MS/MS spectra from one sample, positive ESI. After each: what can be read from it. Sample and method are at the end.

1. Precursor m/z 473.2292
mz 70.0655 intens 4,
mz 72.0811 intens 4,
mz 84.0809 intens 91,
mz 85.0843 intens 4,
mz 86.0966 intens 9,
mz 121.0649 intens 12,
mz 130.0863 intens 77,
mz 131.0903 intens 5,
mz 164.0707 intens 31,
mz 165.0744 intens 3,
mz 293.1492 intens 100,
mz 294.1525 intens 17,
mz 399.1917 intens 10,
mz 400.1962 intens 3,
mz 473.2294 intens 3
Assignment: Low-mass fragments fit 86.0966 C5H12N+, 84.0809 C5H10N+. Commonly read as 84.0809 (lysine or pipecolate immonium), though other structures fit. No formula scored well. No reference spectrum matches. Elutes at 157 s.

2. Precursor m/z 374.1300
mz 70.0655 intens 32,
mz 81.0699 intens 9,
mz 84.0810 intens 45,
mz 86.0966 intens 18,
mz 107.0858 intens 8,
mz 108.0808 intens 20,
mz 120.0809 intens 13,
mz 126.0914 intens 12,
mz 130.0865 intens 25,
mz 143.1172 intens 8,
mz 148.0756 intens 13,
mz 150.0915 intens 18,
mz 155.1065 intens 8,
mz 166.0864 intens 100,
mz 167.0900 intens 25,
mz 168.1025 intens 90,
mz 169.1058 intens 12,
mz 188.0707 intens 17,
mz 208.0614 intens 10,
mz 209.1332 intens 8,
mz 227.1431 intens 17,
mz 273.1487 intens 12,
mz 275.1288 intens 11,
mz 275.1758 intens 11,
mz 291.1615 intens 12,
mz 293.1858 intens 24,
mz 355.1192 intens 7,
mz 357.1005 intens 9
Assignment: Low-mass fragments fit 120.0809 C8H10N+, 108.0808 C7H10N+, 107.0858 C8H11+, 86.0966 C5H12N+, 84.0810 C5H10N+, 81.0699 C6H9+, 70.0655 C4H8N+. Commonly read as 86.0966 (leucine or isoleucine immonium), 84.0810 (lysine or pipecolate immonium), 70.0655 (proline immonium), though other structures fit. No formula scored well. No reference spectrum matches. Elutes at 156 s.

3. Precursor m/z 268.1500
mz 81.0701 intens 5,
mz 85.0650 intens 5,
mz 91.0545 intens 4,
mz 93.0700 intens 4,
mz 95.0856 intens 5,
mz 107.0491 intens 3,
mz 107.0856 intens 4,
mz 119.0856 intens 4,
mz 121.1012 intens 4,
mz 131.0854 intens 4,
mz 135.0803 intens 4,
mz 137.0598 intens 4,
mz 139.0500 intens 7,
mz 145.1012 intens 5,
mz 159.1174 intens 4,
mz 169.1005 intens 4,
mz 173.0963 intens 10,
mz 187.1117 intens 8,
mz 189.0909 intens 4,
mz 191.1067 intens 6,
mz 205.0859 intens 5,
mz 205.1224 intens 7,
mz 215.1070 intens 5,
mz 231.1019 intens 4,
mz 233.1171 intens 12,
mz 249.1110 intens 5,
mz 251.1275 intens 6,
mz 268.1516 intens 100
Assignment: Low-mass fragments fit 159.1174 C12H15+, 91.0545 C7H7+, 81.0701 C6H9+. Commonly read as 91.0545 (benzyl or tropylium), though other structures fit. No formula scored well. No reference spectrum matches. Elutes at 154 s.

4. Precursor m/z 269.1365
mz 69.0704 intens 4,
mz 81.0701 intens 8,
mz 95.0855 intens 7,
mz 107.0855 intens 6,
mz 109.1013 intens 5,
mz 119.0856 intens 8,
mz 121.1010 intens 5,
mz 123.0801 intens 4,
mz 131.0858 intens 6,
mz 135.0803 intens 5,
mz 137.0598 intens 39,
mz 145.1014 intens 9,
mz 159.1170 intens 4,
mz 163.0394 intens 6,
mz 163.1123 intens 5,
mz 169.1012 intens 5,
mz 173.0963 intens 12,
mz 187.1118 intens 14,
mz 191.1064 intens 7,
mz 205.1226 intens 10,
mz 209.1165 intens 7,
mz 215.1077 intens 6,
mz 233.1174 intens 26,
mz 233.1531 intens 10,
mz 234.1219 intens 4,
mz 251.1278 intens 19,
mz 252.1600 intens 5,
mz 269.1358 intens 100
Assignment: Mass differences fit C2H4O2 to 209.1165. Low-mass fragments fit 169.1012 C13H13+, 159.1170 C12H15+, 145.1014 C11H13+, 131.0858 C10H11+, 119.0856 C9H11+, 109.1013 C8H13+, 107.0855 C8H11+, 95.0855 C7H11+, 81.0701 C6H9+, 69.0704 C5H9+. No formula scored well. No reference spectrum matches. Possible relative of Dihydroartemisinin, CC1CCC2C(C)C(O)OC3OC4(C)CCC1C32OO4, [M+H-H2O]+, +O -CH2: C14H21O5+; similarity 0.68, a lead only. Elutes at 168 s.

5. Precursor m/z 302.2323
mz 69.0702 intens 16 C5H9+,
mz 81.0701 intens 33 C6H9+,
mz 93.0700 intens 29 C7H9+,
mz 95.0856 intens 47 C7H11+,
mz 107.0855 intens 29 C8H11+,
mz 109.1012 intens 28 C8H13+,
mz 119.0856 intens 24 C9H11+,
mz 121.1012 intens 67,
mz 131.0855 intens 19 C10H11+,
mz 133.1013 intens 29 C10H13+,
mz 135.1167 intens 20 C10H15+,
mz 137.0961 intens 54 C9H13O+,
mz 139.1117 intens 27 C9H15O+,
mz 145.1012 intens 18 C11H13+,
mz 147.1169 intens 22 C11H15+,
mz 149.0962 intens 24 C10H13O+,
mz 163.1119 intens 18 C11H15O+,
mz 167.1069 intens 17,
mz 180.1019 intens 73,
mz 185.1325 intens 19 C14H17+,
mz 239.1797 intens 25,
mz 249.1849 intens 32 C16H25O2+,
mz 257.1898 intens 75,
mz 266.2115 intens 23 C16H28NO2+,
mz 284.2216 intens 91 C16H30NO3+,
mz 285.1850 intens 18,
mz 285.2242 intens 22,
mz 302.2329 intens 100 C16H32NO4+ precursor
Assignment: Best ion formula, uncertain: C16H32NO4+. Elutes at 157 s.

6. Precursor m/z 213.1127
mz 55.0548 intens 9 C4H7+,
mz 83.0857 intens 15 C6H11+,
mz 86.0602 intens 53,
mz 87.0680 intens 9,
mz 88.0758 intens 17,
mz 93.0700 intens 22 C7H9+,
mz 95.0856 intens 12 C7H11+,
mz 97.0649 intens 12 C6H9O+,
mz 99.0442 intens 14 C5H7O2+,
mz 107.0855 intens 22 C8H11+,
mz 111.0440 intens 10 C6H7O2+,
mz 121.0649 intens 8 C8H9O+,
mz 121.1012 intens 27,
mz 126.0915 intens 18,
mz 131.0856 intens 13 C10H11+,
mz 135.0803 intens 8 C9H11O+,
mz 139.0754 intens 15 C8H11O2+,
mz 139.1117 intens 21 C9H15O+,
mz 149.0962 intens 62 C10H13O+,
mz 167.1068 intens 100 C10H15O2+,
mz 168.1106 intens 13,
mz 177.0912 intens 25 C11H13O2+,
mz 182.0652 intens 15,
mz 191.0705 intens 16,
mz 194.1176 intens 27,
mz 195.1014 intens 13 C11H15O3+,
mz 196.0958 intens 8,
mz 213.1118 intens 19 C11H17O4+ precursor
Assignment: Likely formula C11H16O4 ([M+H]+, ion C11H17O4+). Elutes at 156 s.

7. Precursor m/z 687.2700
mz 70.0654 intens 21 C4H8N+,
mz 72.0812 intens 11 C4H10N+,
mz 84.0807 intens 4,
mz 86.0966 intens 31 C5H12N+,
mz 124.0759 intens 5 C7H10NO+,
mz 129.1022 intens 4 C6H13N2O+,
mz 166.0863 intens 6 C9H12NO2+,
mz 180.1022 intens 95 C10H14NO2+,
mz 181.1051 intens 5,
mz 204.1892 intens 3,
mz 213.1236 intens 18 C10H17N2O3+,
mz 301.1548 intens 10,
mz 303.1703 intens 28 C17H23N2O3+,
mz 304.1732 intens 6,
mz 305.1834 intens 21,
mz 306.1905 intens 3,
mz 327.1680 intens 5,
mz 343.1657 intens 100,
mz 344.1716 intens 29,
mz 438.2021 intens 4 C24H28N3O5+,
mz 439.2116 intens 4,
mz 450.2020 intens 11 C25H28N3O5+,
mz 464.2161 intens 27,
mz 465.2233 intens 17,
mz 466.2331 intens 5,
mz 467.2410 intens 4,
mz 589.3020 intens 43 C33H41N4O6+,
mz 590.3054 intens 17
Assignment: Best ion formula, uncertain: C33H43N4O10S+. Elutes at 163 s.

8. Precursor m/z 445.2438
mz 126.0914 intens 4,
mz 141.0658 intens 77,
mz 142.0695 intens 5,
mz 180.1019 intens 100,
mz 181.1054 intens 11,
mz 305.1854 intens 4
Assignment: Low-mass fragments fit 141.0658 C6H9N2O2+. Formula candidates: C23H33N4O5+ 0.16. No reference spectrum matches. Elutes at 169 s.

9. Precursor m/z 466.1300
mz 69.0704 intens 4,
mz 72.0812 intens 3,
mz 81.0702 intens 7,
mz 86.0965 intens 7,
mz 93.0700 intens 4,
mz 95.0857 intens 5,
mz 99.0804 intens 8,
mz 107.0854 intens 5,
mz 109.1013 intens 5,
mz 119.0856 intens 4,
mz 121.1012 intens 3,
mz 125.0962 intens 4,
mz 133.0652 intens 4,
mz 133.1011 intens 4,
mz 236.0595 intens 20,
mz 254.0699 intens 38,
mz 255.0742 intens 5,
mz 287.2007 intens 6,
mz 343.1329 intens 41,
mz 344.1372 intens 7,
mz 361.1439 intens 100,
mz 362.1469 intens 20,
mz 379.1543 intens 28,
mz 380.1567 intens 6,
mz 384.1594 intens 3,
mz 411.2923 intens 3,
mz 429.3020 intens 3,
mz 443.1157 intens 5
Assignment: Low-mass fragments fit 86.0965 C5H12N+, 81.0702 C6H9+. Formula candidates: C23H25NNaO6S+ 0.12. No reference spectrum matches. Elutes at 166 s.

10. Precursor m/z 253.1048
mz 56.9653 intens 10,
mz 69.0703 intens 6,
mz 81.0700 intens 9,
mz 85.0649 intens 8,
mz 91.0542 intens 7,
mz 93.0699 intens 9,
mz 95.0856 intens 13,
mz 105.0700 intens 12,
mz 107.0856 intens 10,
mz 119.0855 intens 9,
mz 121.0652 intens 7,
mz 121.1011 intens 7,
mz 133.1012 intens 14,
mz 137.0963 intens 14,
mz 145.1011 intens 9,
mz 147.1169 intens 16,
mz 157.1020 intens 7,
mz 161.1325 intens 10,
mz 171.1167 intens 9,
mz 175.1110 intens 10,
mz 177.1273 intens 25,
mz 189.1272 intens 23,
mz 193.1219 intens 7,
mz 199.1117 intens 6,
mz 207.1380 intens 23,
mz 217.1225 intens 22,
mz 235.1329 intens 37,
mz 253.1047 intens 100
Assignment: Likely formula C11H18O5 ([M+Na]+, ion C11H18NaO5+). Elutes at 157 s.

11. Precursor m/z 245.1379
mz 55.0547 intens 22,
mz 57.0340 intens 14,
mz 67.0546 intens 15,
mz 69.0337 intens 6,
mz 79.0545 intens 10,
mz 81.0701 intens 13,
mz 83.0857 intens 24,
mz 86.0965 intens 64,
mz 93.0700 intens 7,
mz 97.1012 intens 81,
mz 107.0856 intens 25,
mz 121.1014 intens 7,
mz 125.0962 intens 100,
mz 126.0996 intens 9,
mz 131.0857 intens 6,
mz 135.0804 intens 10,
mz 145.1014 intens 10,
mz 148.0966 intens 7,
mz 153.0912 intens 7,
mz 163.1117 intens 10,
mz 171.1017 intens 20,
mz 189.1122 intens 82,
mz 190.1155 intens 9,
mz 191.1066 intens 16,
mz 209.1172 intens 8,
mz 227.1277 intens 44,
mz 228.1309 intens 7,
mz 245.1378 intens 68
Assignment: Mass differences fit H2O to 227.1277, 3 H2O to 191.1066, C6H10O5 to 83.0857. Low-mass fragments fit 145.1014 C11H13+, 131.0857 C10H11+, 107.0856 C8H11+, 97.1012 C7H13+, 93.0700 C7H9+, 86.0965 C5H12N+, 83.0857 C6H11+, 81.0701 C6H9+, 79.0545 C6H7+, 69.0337 C4H5O+, 67.0546 C5H7+, 57.0340 C3H5O+, 55.0547 C4H7+. Commonly read as 86.0965 (leucine or isoleucine immonium), though other structures fit. No formula scored well. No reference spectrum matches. Elutes at 158 s.

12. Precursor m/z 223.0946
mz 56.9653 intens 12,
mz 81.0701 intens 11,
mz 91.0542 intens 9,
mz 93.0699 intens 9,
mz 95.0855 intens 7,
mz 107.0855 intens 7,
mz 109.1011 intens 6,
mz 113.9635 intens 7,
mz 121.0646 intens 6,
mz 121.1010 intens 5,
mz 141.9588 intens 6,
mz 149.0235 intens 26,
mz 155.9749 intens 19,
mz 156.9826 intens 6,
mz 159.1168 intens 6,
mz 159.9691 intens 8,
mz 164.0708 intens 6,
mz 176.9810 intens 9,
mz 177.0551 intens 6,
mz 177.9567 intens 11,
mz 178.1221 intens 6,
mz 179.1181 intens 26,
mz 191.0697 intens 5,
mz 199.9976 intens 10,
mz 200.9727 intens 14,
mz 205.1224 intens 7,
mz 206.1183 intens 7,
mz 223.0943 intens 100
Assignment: Best ion formula, uncertain: C10H16NaO4+. This scan alone may not settle the call. Elutes at 155 s.

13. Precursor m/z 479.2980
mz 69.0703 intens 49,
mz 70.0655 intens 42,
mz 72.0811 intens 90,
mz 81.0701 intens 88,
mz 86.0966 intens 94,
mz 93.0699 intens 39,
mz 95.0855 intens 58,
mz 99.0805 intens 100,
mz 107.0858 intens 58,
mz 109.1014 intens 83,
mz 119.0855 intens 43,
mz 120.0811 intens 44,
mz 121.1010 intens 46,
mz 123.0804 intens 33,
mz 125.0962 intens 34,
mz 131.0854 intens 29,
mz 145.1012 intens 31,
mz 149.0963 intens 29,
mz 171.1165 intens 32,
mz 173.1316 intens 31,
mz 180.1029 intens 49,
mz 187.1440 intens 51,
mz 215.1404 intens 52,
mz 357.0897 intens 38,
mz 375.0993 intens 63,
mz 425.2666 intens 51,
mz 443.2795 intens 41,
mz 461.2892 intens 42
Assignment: Mass differences fit H2O to 461.2892, 3 H2O to 425.2666. Low-mass fragments fit 171.1165 C13H15+, 145.1012 C11H13+, 131.0854 C10H11+, 120.0811 C8H10N+, 119.0855 C9H11+, 109.1014 C8H13+, 107.0858 C8H11+, 95.0855 C7H11+, 93.0699 C7H9+, 86.0966 C5H12N+, 81.0701 C6H9+, 72.0811 C4H10N+, 70.0655 C4H8N+, 69.0703 C5H9+. Commonly read as 120.0811 (phenylalanine immonium), 86.0966 (leucine or isoleucine immonium), 70.0655 (proline immonium), though other structures fit. Formula candidates: C22H43N2O9+ 0.21. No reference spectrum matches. Elutes at 162 s.

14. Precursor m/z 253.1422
mz 55.0548 intens 25 C4H7+,
mz 56.9653 intens 16,
mz 67.0546 intens 13 C5H7+,
mz 81.0701 intens 21 C6H9+,
mz 83.0857 intens 47 C6H11+,
mz 93.0700 intens 16 C7H9+,
mz 95.0856 intens 16 C7H11+,
mz 100.1121 intens 22,
mz 105.0699 intens 19 C8H9+,
mz 107.0493 intens 56 C7H7O+,
mz 107.0855 intens 14 C8H11+,
mz 118.1227 intens 100,
mz 119.0858 intens 17 C9H11+,
mz 121.1013 intens 13,
mz 133.1010 intens 14 C10H13+,
mz 135.0802 intens 23 C9H11O+,
mz 145.1005 intens 13 C11H13+,
mz 147.1169 intens 16 C11H15+,
mz 157.1012 intens 16 C12H13+,
mz 171.1167 intens 24 C13H15+,
mz 175.1115 intens 26 C12H15O+,
mz 189.1276 intens 29 C13H17O+,
mz 193.1223 intens 12 C12H17O2+,
mz 199.1118 intens 17 C14H15O+,
mz 207.1382 intens 30 C13H19O2+,
mz 217.1226 intens 37 C14H17O2+,
mz 235.1327 intens 64 C14H19O3+,
mz 253.1418 intens 68 C14H21O4+ precursor
Assignment: Best ion formula, uncertain: C14H21O4+. Elutes at 160 s.

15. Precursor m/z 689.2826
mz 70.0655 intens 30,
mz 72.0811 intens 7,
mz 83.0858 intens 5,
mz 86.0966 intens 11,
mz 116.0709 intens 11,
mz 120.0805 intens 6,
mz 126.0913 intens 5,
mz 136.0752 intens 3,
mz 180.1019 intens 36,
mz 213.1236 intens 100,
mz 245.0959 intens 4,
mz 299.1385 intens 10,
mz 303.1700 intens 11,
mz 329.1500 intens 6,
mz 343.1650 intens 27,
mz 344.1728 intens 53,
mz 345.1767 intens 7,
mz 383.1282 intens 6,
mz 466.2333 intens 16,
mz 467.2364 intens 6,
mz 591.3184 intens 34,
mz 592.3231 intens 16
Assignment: Low-mass fragments fit 120.0805 C8H10N+, 116.0709 C5H10NO2+, 86.0966 C5H12N+, 72.0811 C4H10N+, 70.0655 C4H8N+. Commonly read as 70.0655 (proline immonium), though other structures fit. No formula scored well. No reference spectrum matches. Elutes at 168 s.

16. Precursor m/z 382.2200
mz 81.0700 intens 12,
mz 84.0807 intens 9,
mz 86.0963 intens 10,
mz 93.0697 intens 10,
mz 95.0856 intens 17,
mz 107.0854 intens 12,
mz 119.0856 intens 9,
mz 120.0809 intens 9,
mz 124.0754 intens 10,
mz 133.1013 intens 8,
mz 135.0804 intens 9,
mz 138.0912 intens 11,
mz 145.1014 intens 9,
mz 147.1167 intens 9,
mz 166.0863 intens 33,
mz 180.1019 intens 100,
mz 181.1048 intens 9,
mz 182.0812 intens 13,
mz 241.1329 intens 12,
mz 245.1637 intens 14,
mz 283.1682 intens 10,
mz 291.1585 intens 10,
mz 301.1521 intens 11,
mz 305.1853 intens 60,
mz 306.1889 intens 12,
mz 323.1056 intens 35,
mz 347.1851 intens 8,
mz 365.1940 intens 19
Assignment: Mass differences fit NH3 to 365.1940. Low-mass fragments fit 147.1167 C11H15+, 145.1014 C11H13+, 133.1013 C10H13+, 120.0809 C8H10N+, 119.0856 C9H11+, 107.0854 C8H11+, 95.0856 C7H11+, 93.0697 C7H9+, 86.0963 C5H12N+, 84.0807 C5H10N+, 81.0700 C6H9+. No formula scored well. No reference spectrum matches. Elutes at 160 s.

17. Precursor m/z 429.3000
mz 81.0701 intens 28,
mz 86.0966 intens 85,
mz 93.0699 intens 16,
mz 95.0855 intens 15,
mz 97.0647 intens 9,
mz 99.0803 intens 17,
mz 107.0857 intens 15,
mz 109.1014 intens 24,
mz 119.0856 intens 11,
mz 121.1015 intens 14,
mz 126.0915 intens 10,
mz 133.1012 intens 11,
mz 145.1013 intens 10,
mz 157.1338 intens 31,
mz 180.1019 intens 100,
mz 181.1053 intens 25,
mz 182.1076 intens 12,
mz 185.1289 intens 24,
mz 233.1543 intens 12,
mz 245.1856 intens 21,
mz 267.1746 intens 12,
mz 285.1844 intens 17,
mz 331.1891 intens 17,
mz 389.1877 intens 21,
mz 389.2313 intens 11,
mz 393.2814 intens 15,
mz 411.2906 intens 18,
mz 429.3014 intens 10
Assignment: Mass differences fit H2O to 411.2906. Low-mass fragments fit 145.1013 C11H13+, 133.1012 C10H13+, 119.0856 C9H11+, 109.1014 C8H13+, 107.0857 C8H11+, 95.0855 C7H11+, 93.0699 C7H9+, 86.0966 C5H12N+, 81.0701 C6H9+. Commonly read as 86.0966 (leucine or isoleucine immonium), though other structures fit. No formula scored well. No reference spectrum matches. Elutes at 169 s.

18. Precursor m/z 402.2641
mz 81.0702 intens 7 C6H9+,
mz 84.0810 intens 9 C5H10N+,
mz 86.0965 intens 13 C5H12N+,
mz 93.0699 intens 7 C7H9+,
mz 95.0854 intens 9 C7H11+,
mz 105.0699 intens 8 C8H9+,
mz 107.0855 intens 12 C8H11+,
mz 109.1011 intens 8 C8H13+,
mz 119.0857 intens 6 C9H11+,
mz 121.1011 intens 6,
mz 126.0914 intens 8 C7H12NO+,
mz 130.0864 intens 8 C6H12NO2+,
mz 133.1010 intens 6 C10H13+,
mz 135.0802 intens 7 C9H11O+,
mz 147.0805 intens 6 C10H11O+,
mz 147.1174 intens 8 C11H15+,
mz 149.0963 intens 6 C10H13O+,
mz 157.1010 intens 6 C12H13+,
mz 165.0184 intens 14 C8H5O4+,
mz 183.0293 intens 12,
mz 267.1739 intens 6 C19H23O+,
mz 285.0753 intens 22,
mz 285.1833 intens 9 C19H25O2+,
mz 331.1894 intens 8 C20H27O4+,
mz 349.2135 intens 7,
mz 367.2274 intens 15 C24H31O3+,
mz 385.2388 intens 10 C24H33O4+,
mz 402.2640 intens 100 C24H36NO4+ precursor
Assignment: Best ion formula, uncertain: C24H36NO4+. Elutes at 161 s.
Structure candidates for C24H32O4 [M+NH4]+, most likely first: 26% Resibufogenin, CC12CCC(O)CC1CCC1C2CCC2(C)C(c3ccc(=O)oc3)CC3OC312; 74% none of these

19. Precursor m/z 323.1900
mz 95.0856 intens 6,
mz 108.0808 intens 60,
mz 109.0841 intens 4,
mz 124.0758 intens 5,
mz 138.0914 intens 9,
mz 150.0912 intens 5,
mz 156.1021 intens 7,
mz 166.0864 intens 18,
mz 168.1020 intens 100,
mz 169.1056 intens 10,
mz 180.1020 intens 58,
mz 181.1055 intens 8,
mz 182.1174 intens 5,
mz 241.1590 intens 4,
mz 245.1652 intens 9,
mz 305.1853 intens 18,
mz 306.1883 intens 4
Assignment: Low-mass fragments fit 108.0808 C7H10N+, 95.0856 C7H11+. No formula scored well. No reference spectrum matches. Elutes at 168 s.

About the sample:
Source: Rattus norvegicus
Instrument: Q Exactive
Material: feces
Data set: ONR RatStudy
